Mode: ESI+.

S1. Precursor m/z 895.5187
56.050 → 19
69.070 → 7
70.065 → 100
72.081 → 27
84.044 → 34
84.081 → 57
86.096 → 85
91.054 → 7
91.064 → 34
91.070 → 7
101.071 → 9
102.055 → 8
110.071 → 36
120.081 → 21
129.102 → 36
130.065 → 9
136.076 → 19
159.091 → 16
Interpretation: Small ions: 159.091 C10H11N2+, 136.076 C8H10NO+, 130.065 C9H8N+, 129.102 C6H13N2O+, 120.081 C8H10N+, 110.071 C5H8N3+, 102.055 C4H8NO2+, 101.071 C4H9N2O+, 91.054 C7H7+, 86.096 C5H12N+, 84.081 C5H10N+, 84.044 C4H6NO+, 72.081 C4H10N+, 70.065 C4H8N+, 69.070 C5H9+, 56.050 C3H6N+. RT 304 s.

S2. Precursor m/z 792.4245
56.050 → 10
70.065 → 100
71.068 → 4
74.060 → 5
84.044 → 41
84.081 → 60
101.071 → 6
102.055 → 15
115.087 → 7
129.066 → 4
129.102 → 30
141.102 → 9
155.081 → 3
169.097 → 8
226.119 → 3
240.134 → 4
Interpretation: Small ions: 169.097 C8H13N2O2+, 141.102 C7H13N2O+, 129.102 C6H13N2O+, 115.087 C5H11N2O+, 102.055 C4H8NO2+, 101.071 C4H9N2O+, 84.081 C5H10N+, 84.044 C4H6NO+, 70.065 C4H8N+, 56.050 C3H6N+. RT 222 s.

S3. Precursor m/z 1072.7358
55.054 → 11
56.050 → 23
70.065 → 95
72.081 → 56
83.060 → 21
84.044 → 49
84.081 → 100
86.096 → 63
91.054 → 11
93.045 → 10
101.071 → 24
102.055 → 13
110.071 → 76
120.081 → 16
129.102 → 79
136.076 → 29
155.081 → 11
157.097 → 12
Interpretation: Small ions: 157.097 C7H13N2O2+, 155.081 C7H11N2O2+, 136.076 C8H10NO+, 129.102 C6H13N2O+, 120.081 C8H10N+, 110.071 C5H8N3+, 102.055 C4H8NO2+, 101.071 C4H9N2O+, 93.045 C5H5N2+, 91.054 C7H7+, 86.096 C5H12N+, 84.081 C5H10N+, 84.044 C4H6NO+, 83.060 C4H7N2+, 72.081 C4H10N+, 70.065 C4H8N+, 56.050 C3H6N+, 55.054 C4H7+. RT 269 s.

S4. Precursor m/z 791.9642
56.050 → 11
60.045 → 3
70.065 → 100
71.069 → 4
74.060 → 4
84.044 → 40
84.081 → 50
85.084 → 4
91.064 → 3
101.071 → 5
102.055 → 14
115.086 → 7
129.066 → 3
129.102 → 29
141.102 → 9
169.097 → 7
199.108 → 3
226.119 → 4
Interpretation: Small ions: 169.097 C8H13N2O2+, 141.102 C7H13N2O+, 129.102 C6H13N2O+, 115.086 C5H11N2O+, 102.055 C4H8NO2+, 84.081 C5H10N+, 84.044 C4H6NO+, 70.065 C4H8N+, 56.050 C3H6N+. RT 224 s.

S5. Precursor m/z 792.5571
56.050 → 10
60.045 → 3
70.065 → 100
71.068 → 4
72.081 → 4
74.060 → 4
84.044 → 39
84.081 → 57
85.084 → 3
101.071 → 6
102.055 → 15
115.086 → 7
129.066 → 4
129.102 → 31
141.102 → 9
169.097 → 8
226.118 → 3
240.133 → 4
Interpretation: Small ions: 169.097 C8H13N2O2+, 141.102 C7H13N2O+, 129.102 C6H13N2O+, 115.086 C5H11N2O+, 102.055 C4H8NO2+, 101.071 C4H9N2O+, 84.081 C5H10N+, 84.044 C4H6NO+, 70.065 C4H8N+, 56.050 C3H6N+. RT 223 s.

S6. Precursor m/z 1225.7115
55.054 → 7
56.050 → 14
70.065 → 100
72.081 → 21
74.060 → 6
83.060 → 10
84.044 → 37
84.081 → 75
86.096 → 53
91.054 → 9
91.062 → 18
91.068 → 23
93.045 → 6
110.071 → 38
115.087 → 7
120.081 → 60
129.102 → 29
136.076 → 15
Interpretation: Small ions: 136.076 C8H10NO+, 129.102 C6H13N2O+, 120.081 C8H10N+, 115.087 C5H11N2O+, 110.071 C5H8N3+, 93.045 C5H5N2+, 91.054 C7H7+, 86.096 C5H12N+, 84.081 C5H10N+, 84.044 C4H6NO+, 83.060 C4H7N2+, 74.060 C3H8NO+, 72.081 C4H10N+, 70.065 C4H8N+, 56.050 C3H6N+, 55.054 C4H7+. RT 294 s.

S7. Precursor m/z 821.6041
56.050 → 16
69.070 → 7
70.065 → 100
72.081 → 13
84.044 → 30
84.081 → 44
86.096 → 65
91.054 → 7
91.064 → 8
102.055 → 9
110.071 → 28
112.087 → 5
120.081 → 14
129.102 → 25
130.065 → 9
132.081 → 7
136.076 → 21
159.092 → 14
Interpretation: Small ions: 159.092 C10H11N2+, 136.076 C8H10NO+, 132.081 C9H10N+, 130.065 C9H8N+, 129.102 C6H13N2O+, 120.081 C8H10N+, 112.087 C5H10N3+, 110.071 C5H8N3+, 102.055 C4H8NO2+, 91.054 C7H7+, 86.096 C5H12N+, 84.081 C5H10N+, 84.044 C4H6NO+, 72.081 C4H10N+, 70.065 C4H8N+, 69.070 C5H9+, 56.050 C3H6N+. RT 303 s.

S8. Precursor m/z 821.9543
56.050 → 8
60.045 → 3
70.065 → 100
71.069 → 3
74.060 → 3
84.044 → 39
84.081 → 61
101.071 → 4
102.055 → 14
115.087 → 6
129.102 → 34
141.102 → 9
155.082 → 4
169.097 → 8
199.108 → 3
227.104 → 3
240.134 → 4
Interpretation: Small ions: 169.097 C8H13N2O2+, 141.102 C7H13N2O+, 129.102 C6H13N2O+, 115.087 C5H11N2O+, 102.055 C4H8NO2+, 84.081 C5H10N+, 84.044 C4H6NO+, 70.065 C4H8N+, 56.050 C3H6N+. RT 226 s.

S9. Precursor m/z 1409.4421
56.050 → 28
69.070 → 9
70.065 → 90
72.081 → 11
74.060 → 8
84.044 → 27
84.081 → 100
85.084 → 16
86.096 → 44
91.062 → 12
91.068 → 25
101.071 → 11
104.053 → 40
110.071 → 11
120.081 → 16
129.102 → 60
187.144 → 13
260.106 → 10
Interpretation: Small ions: 129.102 C6H13N2O+, 120.081 C8H10N+, 110.071 C5H8N3+, 101.071 C4H9N2O+, 86.096 C5H12N+, 84.081 C5H10N+, 84.044 C4H6NO+, 74.060 C3H8NO+, 72.081 C4H10N+, 70.065 C4H8N+, 69.070 C5H9+, 56.050 C3H6N+. RT 263 s.

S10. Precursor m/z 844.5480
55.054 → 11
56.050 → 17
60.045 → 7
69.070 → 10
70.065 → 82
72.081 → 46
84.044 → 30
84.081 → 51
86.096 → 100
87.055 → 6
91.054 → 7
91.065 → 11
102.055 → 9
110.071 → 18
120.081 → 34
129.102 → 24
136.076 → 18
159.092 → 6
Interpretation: Small ions: 159.092 C10H11N2+, 136.076 C8H10NO+, 129.102 C6H13N2O+, 120.081 C8H10N+, 110.071 C5H8N3+, 102.055 C4H8NO2+, 91.054 C7H7+, 87.055 C3H7N2O+, 86.096 C5H12N+, 84.081 C5H10N+, 84.044 C4H6NO+, 72.081 C4H10N+, 70.065 C4H8N+, 69.070 C5H9+, 60.045 C2H6NO+, 56.050 C3H6N+, 55.054 C4H7+. RT 308 s.

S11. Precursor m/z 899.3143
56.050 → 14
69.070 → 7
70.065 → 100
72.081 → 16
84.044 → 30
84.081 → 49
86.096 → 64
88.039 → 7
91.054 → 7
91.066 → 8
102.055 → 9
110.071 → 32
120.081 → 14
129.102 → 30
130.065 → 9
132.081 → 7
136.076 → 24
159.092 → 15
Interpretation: Small ions: 159.092 C10H11N2+, 136.076 C8H10NO+, 132.081 C9H10N+, 130.065 C9H8N+, 129.102 C6H13N2O+, 120.081 C8H10N+, 110.071 C5H8N3+, 102.055 C4H8NO2+, 91.054 C7H7+, 88.039 C3H6NO2+, 86.096 C5H12N+, 84.081 C5H10N+, 84.044 C4H6NO+, 72.081 C4H10N+, 70.065 C4H8N+, 69.070 C5H9+, 56.050 C3H6N+. RT 303 s.

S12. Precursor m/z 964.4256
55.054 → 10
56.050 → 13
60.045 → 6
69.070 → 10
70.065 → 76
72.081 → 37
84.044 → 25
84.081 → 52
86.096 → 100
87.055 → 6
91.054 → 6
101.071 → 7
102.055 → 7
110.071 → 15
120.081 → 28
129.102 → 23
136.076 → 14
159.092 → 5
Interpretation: Small ions: 159.092 C10H11N2+, 136.076 C8H10NO+, 129.102 C6H13N2O+, 120.081 C8H10N+, 110.071 C5H8N3+, 102.055 C4H8NO2+, 101.071 C4H9N2O+, 91.054 C7H7+, 87.055 C3H7N2O+, 86.096 C5H12N+, 84.081 C5H10N+, 84.044 C4H6NO+, 72.081 C4H10N+, 70.065 C4H8N+, 69.070 C5H9+, 60.045 C2H6NO+, 56.050 C3H6N+, 55.054 C4H7+. RT 306 s.

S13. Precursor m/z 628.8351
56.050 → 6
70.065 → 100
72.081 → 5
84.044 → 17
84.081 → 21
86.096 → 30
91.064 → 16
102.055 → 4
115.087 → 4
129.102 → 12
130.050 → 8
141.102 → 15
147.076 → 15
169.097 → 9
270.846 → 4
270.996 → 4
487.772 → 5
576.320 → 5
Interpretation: Small ions: 169.097 C8H13N2O2+, 147.076 C5H11N2O3+, 141.102 C7H13N2O+, 130.050 C5H8NO3+, 129.102 C6H13N2O+, 86.096 C5H12N+, 84.081 C5H10N+, 84.044 C4H6NO+, 70.065 C4H8N+, 56.050 C3H6N+. RT 215 s.

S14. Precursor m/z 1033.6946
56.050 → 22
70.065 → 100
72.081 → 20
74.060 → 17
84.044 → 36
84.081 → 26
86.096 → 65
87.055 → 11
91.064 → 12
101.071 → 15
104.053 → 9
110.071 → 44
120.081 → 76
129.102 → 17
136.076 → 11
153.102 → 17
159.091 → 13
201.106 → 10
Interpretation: Small ions: 159.091 C10H11N2+, 153.102 C8H13N2O+, 136.076 C8H10NO+, 129.102 C6H13N2O+, 120.081 C8H10N+, 110.071 C5H8N3+, 101.071 C4H9N2O+, 87.055 C3H7N2O+, 86.096 C5H12N+, 84.081 C5H10N+, 84.044 C4H6NO+, 74.060 C3H8NO+, 72.081 C4H10N+, 70.065 C4H8N+, 56.050 C3H6N+. RT 300 s.

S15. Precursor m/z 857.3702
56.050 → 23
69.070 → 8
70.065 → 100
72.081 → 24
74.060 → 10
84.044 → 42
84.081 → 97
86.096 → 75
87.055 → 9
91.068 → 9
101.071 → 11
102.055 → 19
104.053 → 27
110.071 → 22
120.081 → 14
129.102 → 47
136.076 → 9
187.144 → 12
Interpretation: Small ions: 136.076 C8H10NO+, 129.102 C6H13N2O+, 120.081 C8H10N+, 110.071 C5H8N3+, 102.055 C4H8NO2+, 101.071 C4H9N2O+, 87.055 C3H7N2O+, 86.096 C5H12N+, 84.081 C5H10N+, 84.044 C4H6NO+, 74.060 C3H8NO+, 72.081 C4H10N+, 70.065 C4H8N+, 69.070 C5H9+, 56.050 C3H6N+. RT 267 s.

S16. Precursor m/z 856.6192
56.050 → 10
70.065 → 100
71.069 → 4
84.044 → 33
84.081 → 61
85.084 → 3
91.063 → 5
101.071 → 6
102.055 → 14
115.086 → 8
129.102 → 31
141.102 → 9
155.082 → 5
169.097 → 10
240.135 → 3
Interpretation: Small ions: 169.097 C8H13N2O2+, 141.102 C7H13N2O+, 129.102 C6H13N2O+, 115.086 C5H11N2O+, 102.055 C4H8NO2+, 101.071 C4H9N2O+, 84.081 C5H10N+, 84.044 C4H6NO+, 70.065 C4H8N+, 56.050 C3H6N+. RT 225 s.

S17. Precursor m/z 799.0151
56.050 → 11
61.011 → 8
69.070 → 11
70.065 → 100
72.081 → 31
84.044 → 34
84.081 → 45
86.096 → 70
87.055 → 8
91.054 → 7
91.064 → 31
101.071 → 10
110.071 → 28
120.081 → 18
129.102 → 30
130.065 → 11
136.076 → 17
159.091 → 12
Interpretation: Small ions: 159.091 C10H11N2+, 136.076 C8H10NO+, 130.065 C9H8N+, 129.102 C6H13N2O+, 120.081 C8H10N+, 110.071 C5H8N3+, 101.071 C4H9N2O+, 91.054 C7H7+, 87.055 C3H7N2O+, 86.096 C5H12N+, 84.081 C5H10N+, 84.044 C4H6NO+, 72.081 C4H10N+, 70.065 C4H8N+, 69.070 C5H9+, 56.050 C3H6N+. RT 306 s.

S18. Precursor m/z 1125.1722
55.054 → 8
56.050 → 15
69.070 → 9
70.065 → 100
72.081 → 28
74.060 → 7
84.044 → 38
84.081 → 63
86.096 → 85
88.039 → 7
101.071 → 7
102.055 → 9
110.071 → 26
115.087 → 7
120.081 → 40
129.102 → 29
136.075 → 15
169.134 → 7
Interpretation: Small ions: 169.134 C9H17N2O+, 136.075 C8H10NO+, 129.102 C6H13N2O+, 120.081 C8H10N+, 115.087 C5H11N2O+, 110.071 C5H8N3+, 102.055 C4H8NO2+, 101.071 C4H9N2O+, 88.039 C3H6NO2+, 86.096 C5H12N+, 84.081 C5H10N+, 84.044 C4H6NO+, 74.060 C3H8NO+, 72.081 C4H10N+, 70.065 C4H8N+, 69.070 C5H9+, 56.050 C3H6N+, 55.054 C4H7+. RT 309 s.

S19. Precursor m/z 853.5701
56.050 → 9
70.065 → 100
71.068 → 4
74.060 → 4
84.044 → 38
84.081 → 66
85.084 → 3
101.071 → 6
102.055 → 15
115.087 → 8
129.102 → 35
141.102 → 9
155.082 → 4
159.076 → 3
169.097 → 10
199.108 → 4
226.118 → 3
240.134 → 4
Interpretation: Small ions: 169.097 C8H13N2O2+, 141.102 C7H13N2O+, 129.102 C6H13N2O+, 115.087 C5H11N2O+, 102.055 C4H8NO2+, 101.071 C4H9N2O+, 84.081 C5H10N+, 84.044 C4H6NO+, 70.065 C4H8N+, 56.050 C3H6N+. RT 223 s.

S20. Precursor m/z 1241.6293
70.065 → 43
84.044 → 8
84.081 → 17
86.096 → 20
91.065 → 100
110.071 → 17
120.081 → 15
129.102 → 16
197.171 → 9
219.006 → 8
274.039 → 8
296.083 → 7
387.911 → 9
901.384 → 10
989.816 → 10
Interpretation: Small ions: 129.102 C6H13N2O+, 120.081 C8H10N+, 110.071 C5H8N3+, 86.096 C5H12N+, 84.081 C5H10N+, 84.044 C4H6NO+, 70.065 C4H8N+. RT 291 s.

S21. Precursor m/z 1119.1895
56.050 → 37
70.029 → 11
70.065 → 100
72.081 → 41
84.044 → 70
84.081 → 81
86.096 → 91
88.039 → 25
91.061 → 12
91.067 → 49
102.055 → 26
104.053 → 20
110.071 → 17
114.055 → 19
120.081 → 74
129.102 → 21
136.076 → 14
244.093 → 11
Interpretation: Small ions: 136.076 C8H10NO+, 129.102 C6H13N2O+, 120.081 C8H10N+, 114.055 C5H8NO2+, 110.071 C5H8N3+, 102.055 C4H8NO2+, 88.039 C3H6NO2+, 86.096 C5H12N+, 84.081 C5H10N+, 84.044 C4H6NO+, 72.081 C4H10N+, 70.065 C4H8N+, 70.029 C3H4NO+, 56.050 C3H6N+. RT 309 s.

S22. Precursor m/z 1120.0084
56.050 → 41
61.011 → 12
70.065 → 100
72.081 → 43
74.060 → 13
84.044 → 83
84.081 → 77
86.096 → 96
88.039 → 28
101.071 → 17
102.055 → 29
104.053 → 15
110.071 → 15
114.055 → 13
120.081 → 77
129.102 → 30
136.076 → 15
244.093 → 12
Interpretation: Small ions: 136.076 C8H10NO+, 129.102 C6H13N2O+, 120.081 C8H10N+, 114.055 C5H8NO2+, 110.071 C5H8N3+, 102.055 C4H8NO2+, 101.071 C4H9N2O+, 88.039 C3H6NO2+, 86.096 C5H12N+, 84.081 C5H10N+, 84.044 C4H6NO+, 74.060 C3H8NO+, 72.081 C4H10N+, 70.065 C4H8N+, 56.050 C3H6N+. RT 308 s.

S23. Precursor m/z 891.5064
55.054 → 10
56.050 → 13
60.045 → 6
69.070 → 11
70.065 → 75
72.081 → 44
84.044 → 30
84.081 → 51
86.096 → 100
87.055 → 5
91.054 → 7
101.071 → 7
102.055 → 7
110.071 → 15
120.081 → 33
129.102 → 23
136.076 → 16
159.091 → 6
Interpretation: Small ions: 159.091 C10H11N2+, 136.076 C8H10NO+, 129.102 C6H13N2O+, 120.081 C8H10N+, 110.071 C5H8N3+, 102.055 C4H8NO2+, 101.071 C4H9N2O+, 91.054 C7H7+, 87.055 C3H7N2O+, 86.096 C5H12N+, 84.081 C5H10N+, 84.044 C4H6NO+, 72.081 C4H10N+, 70.065 C4H8N+, 69.070 C5H9+, 60.045 C2H6NO+, 56.050 C3H6N+, 55.054 C4H7+. RT 306 s.

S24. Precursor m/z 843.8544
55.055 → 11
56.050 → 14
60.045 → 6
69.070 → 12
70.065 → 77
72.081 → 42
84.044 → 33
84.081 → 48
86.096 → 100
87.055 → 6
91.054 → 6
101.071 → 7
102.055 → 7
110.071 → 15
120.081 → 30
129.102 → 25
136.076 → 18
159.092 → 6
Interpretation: Small ions: 159.092 C10H11N2+, 136.076 C8H10NO+, 129.102 C6H13N2O+, 120.081 C8H10N+, 110.071 C5H8N3+, 102.055 C4H8NO2+, 101.071 C4H9N2O+, 91.054 C7H7+, 87.055 C3H7N2O+, 86.096 C5H12N+, 84.081 C5H10N+, 84.044 C4H6NO+, 72.081 C4H10N+, 70.065 C4H8N+, 69.070 C5H9+, 60.045 C2H6NO+, 56.050 C3H6N+, 55.055 C4H7+. RT 304 s.

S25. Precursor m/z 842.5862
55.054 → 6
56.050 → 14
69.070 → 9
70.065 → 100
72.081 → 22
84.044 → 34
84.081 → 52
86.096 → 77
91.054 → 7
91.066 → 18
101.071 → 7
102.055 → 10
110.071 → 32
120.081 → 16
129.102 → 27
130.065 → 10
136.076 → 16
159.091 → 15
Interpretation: Small ions: 159.091 C10H11N2+, 136.076 C8H10NO+, 130.065 C9H8N+, 129.102 C6H13N2O+, 120.081 C8H10N+, 110.071 C5H8N3+, 102.055 C4H8NO2+, 101.071 C4H9N2O+, 91.054 C7H7+, 86.096 C5H12N+, 84.081 C5H10N+, 84.044 C4H6NO+, 72.081 C4H10N+, 70.065 C4H8N+, 69.070 C5H9+, 56.050 C3H6N+, 55.054 C4H7+. RT 302 s.

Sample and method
Species: Mus musculus
Mass spectrometer: Q Exactive
Study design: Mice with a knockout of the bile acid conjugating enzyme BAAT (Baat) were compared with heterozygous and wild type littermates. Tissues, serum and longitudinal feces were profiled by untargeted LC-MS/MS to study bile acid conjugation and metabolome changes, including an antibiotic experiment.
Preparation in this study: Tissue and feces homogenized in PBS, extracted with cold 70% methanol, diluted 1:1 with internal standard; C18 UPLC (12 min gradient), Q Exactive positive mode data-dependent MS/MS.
Material: feces
Genotype: wild type
Extract: 70% methanol
Title: BAAT knockout mouse metabolome
